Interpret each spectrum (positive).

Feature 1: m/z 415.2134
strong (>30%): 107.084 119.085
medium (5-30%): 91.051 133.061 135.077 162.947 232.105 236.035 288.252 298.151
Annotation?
Tentative composition C24H31O6+. RT = 275 s.
Fragment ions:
- 119.085 C9H11+
- 107.084 C8H11+

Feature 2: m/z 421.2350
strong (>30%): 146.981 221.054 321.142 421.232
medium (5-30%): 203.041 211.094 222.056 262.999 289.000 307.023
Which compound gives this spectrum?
Tentatively Tri(butoxyethyl)phosphate, CCCCOCCOP(=O)(OCCOCCCC)OCCOCCCC (C18H39O7P, [M+Na]+). RT = 316 s.
Ranked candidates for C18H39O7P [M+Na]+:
- Tri(butoxyethyl)phosphate, CCCCOCCOP(=O)(OCCOCCCC)OCCOCCCC, p=0.61
- not listed, p=0.39
Fragment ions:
- 421.232 C18H39NaO7P+ precursor
- 321.142 C12H27NaO6P+ (C6H12O lost)
- 221.054 C6H15NaO5P+
- 146.981 C2H5NaO4P+

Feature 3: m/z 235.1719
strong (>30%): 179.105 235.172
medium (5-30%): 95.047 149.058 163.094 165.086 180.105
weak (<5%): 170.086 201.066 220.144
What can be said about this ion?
[M+H]+ of C15H22O2, probably 3,5-Ditert-butyl-4-hydroxybenzaldehyde, CC(C)(C)c1cc(C=O)cc(C(C)(C)C)c1O. RT = 309 s.
Ranked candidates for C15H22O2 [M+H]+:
- 3,5-Ditert-butyl-4-hydroxybenzaldehyde, CC(C)(C)c1cc(C=O)cc(C(C)(C)C)c1O, p=0.78
- 3,5-Di-tert-butylsalicylaldehyde, CC(C)(C)c1cc(C=O)c(O)c(C(C)(C)C)c1, p=0.04
- not listed, p=0.18
Fragment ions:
- 235.172 C15H23O2+ precursor
- 179.105 C11H15O2+ from *c1cc(C=O)cc(C(C)(C)C)c1O
- 149.058 C9H9O2+ (C6H14 lost)

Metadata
Organism: Pseudomonas aeruginosa
Acquired on: microTOF LC
Study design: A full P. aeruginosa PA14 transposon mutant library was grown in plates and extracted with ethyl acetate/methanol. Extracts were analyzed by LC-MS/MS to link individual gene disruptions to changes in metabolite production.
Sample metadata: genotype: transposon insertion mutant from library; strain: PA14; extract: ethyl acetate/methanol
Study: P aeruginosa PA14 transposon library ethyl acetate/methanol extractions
